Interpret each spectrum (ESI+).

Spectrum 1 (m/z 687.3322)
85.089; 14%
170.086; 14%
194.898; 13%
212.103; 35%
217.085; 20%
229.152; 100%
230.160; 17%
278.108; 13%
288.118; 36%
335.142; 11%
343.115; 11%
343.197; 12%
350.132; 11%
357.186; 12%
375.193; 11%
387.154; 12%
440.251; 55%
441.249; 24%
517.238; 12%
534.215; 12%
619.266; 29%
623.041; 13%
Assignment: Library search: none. Formula: undetermined. Losses from the precursor: C5H8 to 619.266. Elutes at 4.1 min.

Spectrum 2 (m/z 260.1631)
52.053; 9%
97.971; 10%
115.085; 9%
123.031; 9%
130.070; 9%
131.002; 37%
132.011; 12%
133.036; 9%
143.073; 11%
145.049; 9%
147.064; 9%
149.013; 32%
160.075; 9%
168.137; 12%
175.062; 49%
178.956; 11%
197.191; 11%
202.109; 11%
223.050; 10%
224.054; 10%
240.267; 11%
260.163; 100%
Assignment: The ion is C16H22NO2+. A better scan would help confirm this. Elutes at 5.4 min.

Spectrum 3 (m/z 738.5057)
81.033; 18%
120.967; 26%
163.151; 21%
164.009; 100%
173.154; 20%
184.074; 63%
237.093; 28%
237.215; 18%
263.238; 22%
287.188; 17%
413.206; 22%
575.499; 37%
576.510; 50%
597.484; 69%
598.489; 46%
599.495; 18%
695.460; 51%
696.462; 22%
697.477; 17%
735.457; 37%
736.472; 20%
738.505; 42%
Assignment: Tentative composition C39H74NNaO8P+. Estimated probability 0.57. Elutes at 11.4 min.
Assigned peaks: 738.505 precursor | 695.460 C37H69NaO8P+ loss of C2H5N | 598.489 C33H70NNaO4P+ | 597.484 C37H66NaO4+ | 263.238 C18H31O+ | 237.093 C16H13O2+ | 173.154 C10H21O2+ | 164.009 C2H8NNaO4P+ | 120.967 C2H2O4P+ | 81.033 C5H5O+

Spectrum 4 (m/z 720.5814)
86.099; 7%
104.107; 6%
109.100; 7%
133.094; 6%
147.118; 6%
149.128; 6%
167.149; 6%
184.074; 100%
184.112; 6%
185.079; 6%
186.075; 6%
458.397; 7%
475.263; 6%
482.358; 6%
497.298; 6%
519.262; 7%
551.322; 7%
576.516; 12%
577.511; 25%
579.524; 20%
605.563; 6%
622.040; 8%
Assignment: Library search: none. Formula: undetermined. Fragments with one fitting formula: 149.128 C6H17N2O2+, 147.118 C11H15+, 104.107 C5H14NO+. Elutes at 8.2 min.

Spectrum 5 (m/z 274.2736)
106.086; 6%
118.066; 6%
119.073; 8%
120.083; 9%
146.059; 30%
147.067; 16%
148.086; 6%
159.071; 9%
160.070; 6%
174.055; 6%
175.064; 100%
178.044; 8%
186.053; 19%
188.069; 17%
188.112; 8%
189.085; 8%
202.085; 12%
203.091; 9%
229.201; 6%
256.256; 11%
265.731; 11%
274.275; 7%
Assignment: Tentative composition C16H36NO2+. A better scan would help confirm this. Much of the strong signal is not assigned to this ion. Elutes at 12.5 min.

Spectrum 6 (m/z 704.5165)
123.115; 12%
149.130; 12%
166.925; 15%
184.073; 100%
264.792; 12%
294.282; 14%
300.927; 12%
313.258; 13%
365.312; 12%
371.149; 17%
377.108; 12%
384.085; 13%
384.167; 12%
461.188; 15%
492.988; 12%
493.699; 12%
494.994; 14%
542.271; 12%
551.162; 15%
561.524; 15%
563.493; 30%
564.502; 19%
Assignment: Tentative composition C38H75NO8P+. A better scan would help confirm this. Elutes at 6.6 min.

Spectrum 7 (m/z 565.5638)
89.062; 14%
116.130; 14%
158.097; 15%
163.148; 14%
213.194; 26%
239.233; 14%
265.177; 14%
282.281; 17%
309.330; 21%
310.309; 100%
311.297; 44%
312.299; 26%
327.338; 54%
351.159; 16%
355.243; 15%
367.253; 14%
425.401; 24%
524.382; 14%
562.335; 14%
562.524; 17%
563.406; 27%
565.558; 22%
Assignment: Tentative composition C36H73N2O2+. This spectrum alone may not be enough to confirm it. Elutes at 9.6 min.

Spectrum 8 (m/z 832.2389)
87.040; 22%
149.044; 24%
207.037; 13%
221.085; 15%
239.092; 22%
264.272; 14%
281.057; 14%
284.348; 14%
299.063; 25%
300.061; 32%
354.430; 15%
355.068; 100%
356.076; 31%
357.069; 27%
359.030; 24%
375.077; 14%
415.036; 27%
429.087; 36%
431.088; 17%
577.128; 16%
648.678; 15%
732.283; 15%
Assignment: Reads as siloxane background ion. A better scan would help confirm this. Estimated probability 0.91. Elutes at 12.7 min.

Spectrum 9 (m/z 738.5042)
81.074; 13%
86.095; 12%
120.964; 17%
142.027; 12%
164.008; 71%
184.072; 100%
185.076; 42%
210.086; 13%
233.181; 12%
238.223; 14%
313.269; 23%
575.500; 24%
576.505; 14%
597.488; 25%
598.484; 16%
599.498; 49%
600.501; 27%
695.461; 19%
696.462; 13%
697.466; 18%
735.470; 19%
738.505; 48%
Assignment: Tentative composition C39H74NNaO8P+. Likely class: Glycerophospholipids. Estimated probability 0.74. Elutes at 10.3 min.
Assigned peaks: 738.505 precursor | 696.462 C36H68NNaO8P+ loss of C3H6 | 695.461 C37H69NaO8P+ loss of C2H5N | 599.498 C37H68NaO4+ | 164.008 C2H8NNaO4P+ | 86.095 C5H12N+

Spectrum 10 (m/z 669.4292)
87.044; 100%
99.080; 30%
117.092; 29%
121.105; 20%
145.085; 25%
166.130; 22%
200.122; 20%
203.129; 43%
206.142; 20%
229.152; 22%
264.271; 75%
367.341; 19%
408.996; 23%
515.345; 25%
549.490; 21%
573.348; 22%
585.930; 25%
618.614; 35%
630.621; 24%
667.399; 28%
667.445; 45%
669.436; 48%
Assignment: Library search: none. Formula: undetermined. Fragments with one fitting formula: 117.092 C6H13O2+, 87.044 C4H7O2+. Elutes at 9.7 min.

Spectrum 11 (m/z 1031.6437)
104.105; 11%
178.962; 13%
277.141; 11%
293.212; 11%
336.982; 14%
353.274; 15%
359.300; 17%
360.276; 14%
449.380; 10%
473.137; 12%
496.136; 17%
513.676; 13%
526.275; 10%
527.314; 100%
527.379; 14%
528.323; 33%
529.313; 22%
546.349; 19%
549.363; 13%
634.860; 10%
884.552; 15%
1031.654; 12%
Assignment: Tentative composition C52H96NaO18+. A better scan would help confirm this. Much of the strong signal is not assigned to this ion. Elutes at 7.4 min.

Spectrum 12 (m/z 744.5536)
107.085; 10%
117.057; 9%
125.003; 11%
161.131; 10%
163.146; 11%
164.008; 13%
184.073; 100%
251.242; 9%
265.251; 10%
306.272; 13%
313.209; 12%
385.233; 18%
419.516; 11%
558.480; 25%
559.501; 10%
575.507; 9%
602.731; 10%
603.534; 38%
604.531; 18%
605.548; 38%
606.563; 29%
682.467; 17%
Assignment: Tentative composition C41H79NO8P+. Likely class: Glycerophospholipids. Estimated probability 0.80. Elutes at 9.3 min.
Assigned peaks: 605.548 C39H73O4+ | 604.531 C38H70NO4+ | 603.534 C39H71O4+ | 385.233 C17H38O7P+ | 265.251 C18H33O+ | 184.073 C5H15NO4P+ | 107.085 C8H11+

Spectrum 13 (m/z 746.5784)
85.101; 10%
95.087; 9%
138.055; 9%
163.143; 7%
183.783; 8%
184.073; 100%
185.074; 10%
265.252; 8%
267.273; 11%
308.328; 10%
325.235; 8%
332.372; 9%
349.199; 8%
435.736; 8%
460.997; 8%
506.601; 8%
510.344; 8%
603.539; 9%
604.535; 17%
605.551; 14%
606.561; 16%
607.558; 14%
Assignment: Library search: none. Formula: undetermined. Fragments with one fitting formula: 163.143 C7H19N2O2+, 95.087 C7H11+, 85.101 C6H13+. Elutes at 8.3 min.

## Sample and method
Study organism: Homo sapiens
Acquired on: maXis
Preparation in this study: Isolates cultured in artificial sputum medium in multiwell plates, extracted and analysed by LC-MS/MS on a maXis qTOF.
Material: culture
Medium: artificial sputum medium
Data set: CF Strains ASM Media
Keywords: Cystic Fibrosis, isolates, pathogen
